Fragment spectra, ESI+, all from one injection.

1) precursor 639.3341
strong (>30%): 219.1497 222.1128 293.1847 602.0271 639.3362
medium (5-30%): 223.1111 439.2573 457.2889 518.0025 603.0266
No annotation. tR 108 s.

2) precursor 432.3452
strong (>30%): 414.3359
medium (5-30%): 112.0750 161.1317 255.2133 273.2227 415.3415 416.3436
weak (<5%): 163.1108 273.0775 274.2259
Ion formula probably C27H46NO3+. This ion alone may not settle the call. (p = 0.70). tR 139 s.
Annotated peaks: 414.3359 C27H44NO2+ (loss of H2O); 161.1317 C12H17+; 112.0750 C6H10NO+

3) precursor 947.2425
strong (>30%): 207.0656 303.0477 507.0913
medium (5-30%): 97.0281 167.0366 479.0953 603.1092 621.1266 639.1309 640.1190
Fragments with one fitting formula: 97.0281 C5H5O2+. tR 144 s.

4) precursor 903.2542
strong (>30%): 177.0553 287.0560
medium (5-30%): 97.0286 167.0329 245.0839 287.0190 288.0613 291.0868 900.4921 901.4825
Composition C42H47O22+; not identified further. A better scan would help confirm this. tR 166 s.

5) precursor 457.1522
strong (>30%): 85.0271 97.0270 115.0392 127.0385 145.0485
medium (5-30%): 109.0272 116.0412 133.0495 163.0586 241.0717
Losses from the precursor: C12H20O10 to 133.0495. Fragments with one fitting formula: 115.0392 C5H7O3+. tR 185 s.

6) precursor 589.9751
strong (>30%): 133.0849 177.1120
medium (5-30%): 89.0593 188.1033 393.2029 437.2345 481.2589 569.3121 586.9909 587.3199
Fragments with one fitting formula: 89.0593 C4H9O2+. tR 227 s.

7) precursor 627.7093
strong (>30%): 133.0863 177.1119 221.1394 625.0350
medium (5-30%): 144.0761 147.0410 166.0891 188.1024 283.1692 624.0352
Fragments with one fitting formula: 144.0761 C5H10N3O2+, 133.0863 C6H13O3+. tR 232 s.

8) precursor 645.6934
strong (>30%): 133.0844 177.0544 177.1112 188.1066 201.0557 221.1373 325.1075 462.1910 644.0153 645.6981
Unassigned. tR 233 s.

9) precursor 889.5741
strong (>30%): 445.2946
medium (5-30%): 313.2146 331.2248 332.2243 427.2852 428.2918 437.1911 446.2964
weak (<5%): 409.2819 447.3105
Ion formula probably C54H81O10+. (p = 0.77). tR 374 s.
Annotated peaks: 447.3105 C27H43O5+; 445.2946 C27H41O5+; 437.1911 C33H25O+; 427.2852 C27H39O4+; 331.2248 C21H31O3+; 313.2146 C21H29O2+

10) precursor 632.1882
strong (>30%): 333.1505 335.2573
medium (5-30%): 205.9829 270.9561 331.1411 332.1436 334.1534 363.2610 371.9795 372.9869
Unassigned. tR 380 s.

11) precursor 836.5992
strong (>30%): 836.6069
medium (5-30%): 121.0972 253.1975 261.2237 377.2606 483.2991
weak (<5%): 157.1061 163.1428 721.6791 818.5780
Fragments with one fitting formula: 121.0972 C4H13N2O2+. tR 399 s.

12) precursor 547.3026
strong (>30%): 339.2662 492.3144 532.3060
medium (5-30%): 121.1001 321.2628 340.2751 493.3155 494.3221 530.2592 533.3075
No annotation. tR 432 s.

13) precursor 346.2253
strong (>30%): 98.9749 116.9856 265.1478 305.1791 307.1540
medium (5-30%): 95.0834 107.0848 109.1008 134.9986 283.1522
Fragments with one fitting formula: 109.1008 C8H13+, 107.0848 C8H11+. tR 450 s.

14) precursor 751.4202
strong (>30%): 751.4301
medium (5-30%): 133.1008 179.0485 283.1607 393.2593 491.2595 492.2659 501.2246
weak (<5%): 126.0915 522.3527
Fragments with one fitting formula: 133.1008 C10H13+, 126.0915 C7H12NO+. tR 466 s.

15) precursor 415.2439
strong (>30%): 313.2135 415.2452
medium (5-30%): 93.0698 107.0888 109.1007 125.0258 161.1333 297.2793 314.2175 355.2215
Ion formula probably C23H36NaO5+. A better scan would help confirm this. (p = 0.81). tR 473 s.
Annotated peaks: 415.2452 precursor; 313.2135 C19H30NaO2+; 109.1007 C8H13+; 93.0698 C7H9+

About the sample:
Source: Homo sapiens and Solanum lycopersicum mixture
Instrument: maXis
This injection: material: mixture of human serum (NIST SRM 1950), human fecal extracts and tomato seedling extract; extract: 70/30 methanol/water, SPE Oasis HLB; serum percent: 0
Study: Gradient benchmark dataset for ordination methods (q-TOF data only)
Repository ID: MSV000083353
